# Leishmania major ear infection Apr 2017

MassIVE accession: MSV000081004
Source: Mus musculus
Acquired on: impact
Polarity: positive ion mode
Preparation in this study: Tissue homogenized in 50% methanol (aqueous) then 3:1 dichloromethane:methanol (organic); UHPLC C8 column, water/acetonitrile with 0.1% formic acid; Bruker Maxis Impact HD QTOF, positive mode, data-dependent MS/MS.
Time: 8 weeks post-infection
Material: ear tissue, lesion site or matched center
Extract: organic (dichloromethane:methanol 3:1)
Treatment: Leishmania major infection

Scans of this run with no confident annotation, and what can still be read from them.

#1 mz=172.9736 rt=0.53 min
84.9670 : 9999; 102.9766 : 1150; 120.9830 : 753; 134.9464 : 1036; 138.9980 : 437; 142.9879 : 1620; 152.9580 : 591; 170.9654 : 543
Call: Reads as inorganic or metal-containing ion.

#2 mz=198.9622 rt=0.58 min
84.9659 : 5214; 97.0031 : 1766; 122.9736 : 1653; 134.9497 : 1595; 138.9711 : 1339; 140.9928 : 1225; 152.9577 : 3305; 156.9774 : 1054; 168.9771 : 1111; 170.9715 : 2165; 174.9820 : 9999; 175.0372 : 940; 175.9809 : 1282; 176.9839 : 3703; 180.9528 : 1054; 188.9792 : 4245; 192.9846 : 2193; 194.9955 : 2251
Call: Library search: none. Formula: undetermined. Mass differences fit H2O to 180.9528, CH2O2 to 152.9577.

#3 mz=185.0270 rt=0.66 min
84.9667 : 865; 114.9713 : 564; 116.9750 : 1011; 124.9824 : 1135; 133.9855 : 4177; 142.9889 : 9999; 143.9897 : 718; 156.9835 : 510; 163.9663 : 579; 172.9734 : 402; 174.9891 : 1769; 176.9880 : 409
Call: Reads as inorganic or metal-containing ion.

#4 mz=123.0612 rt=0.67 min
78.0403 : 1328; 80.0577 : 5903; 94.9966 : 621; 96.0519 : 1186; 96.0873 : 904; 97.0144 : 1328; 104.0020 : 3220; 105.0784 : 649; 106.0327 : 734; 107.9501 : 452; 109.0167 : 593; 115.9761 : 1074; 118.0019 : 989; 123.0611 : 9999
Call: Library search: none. Formula: undetermined. Mass differences fit HCN to 96.0519, CH3NO to 78.0403.

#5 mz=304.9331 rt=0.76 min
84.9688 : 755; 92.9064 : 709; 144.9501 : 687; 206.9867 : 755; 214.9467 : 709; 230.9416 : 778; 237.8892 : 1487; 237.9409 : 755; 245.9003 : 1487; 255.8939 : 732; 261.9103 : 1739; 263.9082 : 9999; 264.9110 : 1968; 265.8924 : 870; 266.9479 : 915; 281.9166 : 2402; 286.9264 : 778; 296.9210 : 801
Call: Reads as inorganic or metal-containing ion. A better scan would help confirm this.

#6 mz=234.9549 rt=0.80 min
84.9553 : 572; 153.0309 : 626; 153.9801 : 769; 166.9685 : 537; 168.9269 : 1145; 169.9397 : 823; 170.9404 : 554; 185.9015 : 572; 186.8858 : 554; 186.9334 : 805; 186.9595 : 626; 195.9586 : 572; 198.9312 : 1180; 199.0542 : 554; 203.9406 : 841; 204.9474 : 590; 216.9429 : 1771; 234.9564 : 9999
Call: Reads as inorganic or metal-containing ion. A better scan would help confirm this.

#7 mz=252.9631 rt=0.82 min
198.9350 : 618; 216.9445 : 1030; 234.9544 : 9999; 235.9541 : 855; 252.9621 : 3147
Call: Reads as inorganic or metal-containing ion.

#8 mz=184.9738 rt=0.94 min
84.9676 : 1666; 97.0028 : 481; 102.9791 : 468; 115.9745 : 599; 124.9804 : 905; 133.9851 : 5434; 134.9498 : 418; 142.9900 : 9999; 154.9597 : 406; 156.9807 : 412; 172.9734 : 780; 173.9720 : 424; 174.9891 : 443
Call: Reads as inorganic or metal-containing ion.

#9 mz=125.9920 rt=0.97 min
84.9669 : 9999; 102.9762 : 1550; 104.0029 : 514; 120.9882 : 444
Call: Reads as inorganic or metal-containing ion.

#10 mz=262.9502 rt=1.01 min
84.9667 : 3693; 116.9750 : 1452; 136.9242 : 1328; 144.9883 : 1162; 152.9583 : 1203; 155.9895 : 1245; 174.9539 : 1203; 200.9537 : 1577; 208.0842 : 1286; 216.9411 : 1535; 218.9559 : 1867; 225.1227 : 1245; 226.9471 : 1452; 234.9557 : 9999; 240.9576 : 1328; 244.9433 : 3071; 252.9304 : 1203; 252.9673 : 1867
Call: Best ion formula, uncertain: C9H5Cl2O5+. Much of the strong signal is not assigned to this ion.

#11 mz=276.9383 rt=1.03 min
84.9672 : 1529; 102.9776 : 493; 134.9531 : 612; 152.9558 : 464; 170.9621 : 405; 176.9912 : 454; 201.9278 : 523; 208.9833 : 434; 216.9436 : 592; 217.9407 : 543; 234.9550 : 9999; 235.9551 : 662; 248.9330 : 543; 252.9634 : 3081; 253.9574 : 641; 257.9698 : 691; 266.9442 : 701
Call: Reads as inorganic or metal-containing ion. A better scan would help confirm this.

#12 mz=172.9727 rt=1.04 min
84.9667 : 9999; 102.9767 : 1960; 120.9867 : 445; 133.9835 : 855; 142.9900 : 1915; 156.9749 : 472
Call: Reads as inorganic or metal-containing ion.

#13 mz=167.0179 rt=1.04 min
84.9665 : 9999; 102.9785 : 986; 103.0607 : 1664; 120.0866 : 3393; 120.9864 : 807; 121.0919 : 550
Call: Reads as inorganic or metal-containing ion. A better scan would help confirm this.

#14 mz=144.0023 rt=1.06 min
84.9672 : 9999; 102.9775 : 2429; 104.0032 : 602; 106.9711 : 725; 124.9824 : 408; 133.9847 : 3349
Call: Reads as inorganic or metal-containing ion.

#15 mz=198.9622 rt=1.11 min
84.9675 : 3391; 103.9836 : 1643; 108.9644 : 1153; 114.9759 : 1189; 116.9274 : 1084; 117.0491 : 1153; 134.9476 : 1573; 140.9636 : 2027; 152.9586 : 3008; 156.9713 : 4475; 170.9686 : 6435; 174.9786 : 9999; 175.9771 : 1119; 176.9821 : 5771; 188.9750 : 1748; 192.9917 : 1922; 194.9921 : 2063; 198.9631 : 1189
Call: Reads as inorganic or metal-containing ion. A better scan would help confirm this.

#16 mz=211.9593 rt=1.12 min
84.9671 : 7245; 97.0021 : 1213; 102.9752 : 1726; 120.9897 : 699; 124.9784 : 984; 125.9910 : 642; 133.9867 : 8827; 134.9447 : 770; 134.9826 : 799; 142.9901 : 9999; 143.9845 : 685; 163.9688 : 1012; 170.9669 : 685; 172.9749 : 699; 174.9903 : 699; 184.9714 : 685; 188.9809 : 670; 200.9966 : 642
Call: Reads as inorganic or metal-containing ion.

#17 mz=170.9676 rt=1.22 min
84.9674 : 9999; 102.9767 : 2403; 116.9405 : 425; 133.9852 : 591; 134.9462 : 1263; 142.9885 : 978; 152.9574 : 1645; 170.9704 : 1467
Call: Reads as inorganic or metal-containing ion.

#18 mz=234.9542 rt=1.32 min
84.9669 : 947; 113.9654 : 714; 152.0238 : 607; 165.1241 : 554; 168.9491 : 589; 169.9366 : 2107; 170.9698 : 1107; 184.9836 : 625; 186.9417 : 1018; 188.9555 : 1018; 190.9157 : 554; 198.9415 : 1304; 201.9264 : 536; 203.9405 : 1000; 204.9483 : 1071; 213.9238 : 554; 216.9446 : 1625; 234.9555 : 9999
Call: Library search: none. Formula: undetermined. Mass differences fit H2O to 216.9446.

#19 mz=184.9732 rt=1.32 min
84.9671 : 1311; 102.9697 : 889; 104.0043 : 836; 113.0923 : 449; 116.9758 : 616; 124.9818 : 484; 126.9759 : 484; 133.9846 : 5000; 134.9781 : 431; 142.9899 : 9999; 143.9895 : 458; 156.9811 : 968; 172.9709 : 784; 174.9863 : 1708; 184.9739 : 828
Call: Reads as inorganic or metal-containing ion.

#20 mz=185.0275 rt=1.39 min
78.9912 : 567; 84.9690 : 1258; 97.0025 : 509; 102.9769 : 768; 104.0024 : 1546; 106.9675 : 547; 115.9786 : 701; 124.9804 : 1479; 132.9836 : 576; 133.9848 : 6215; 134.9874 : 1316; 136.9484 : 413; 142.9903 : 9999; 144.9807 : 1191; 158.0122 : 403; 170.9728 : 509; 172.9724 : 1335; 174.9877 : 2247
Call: Reads as inorganic or metal-containing ion.

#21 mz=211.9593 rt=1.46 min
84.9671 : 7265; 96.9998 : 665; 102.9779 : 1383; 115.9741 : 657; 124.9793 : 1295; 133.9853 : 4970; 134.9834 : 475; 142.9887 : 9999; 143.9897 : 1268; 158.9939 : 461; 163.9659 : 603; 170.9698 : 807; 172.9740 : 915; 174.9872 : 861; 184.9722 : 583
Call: Reads as inorganic or metal-containing ion.

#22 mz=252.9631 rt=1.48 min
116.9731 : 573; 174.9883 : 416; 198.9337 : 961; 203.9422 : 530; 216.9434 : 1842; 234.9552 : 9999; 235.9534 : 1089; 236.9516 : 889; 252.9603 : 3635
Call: Reads as inorganic or metal-containing ion.

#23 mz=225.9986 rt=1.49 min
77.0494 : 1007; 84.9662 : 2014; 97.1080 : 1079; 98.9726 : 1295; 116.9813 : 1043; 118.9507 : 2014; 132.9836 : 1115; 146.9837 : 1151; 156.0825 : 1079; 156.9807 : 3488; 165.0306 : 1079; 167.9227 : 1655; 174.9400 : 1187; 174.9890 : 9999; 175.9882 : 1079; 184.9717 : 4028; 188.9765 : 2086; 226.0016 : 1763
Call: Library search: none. Formula candidates: C6H6F2NO4S+ (score 0.11, explains 39%).

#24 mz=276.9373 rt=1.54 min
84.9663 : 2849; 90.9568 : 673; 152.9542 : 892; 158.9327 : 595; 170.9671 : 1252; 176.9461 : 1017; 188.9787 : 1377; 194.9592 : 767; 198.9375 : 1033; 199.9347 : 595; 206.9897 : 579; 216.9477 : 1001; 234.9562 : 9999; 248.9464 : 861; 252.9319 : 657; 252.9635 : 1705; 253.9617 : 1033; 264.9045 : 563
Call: Reads as inorganic or metal-containing ion. A better scan would help confirm this.

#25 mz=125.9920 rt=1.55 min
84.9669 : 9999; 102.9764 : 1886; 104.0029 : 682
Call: Reads as inorganic or metal-containing ion.
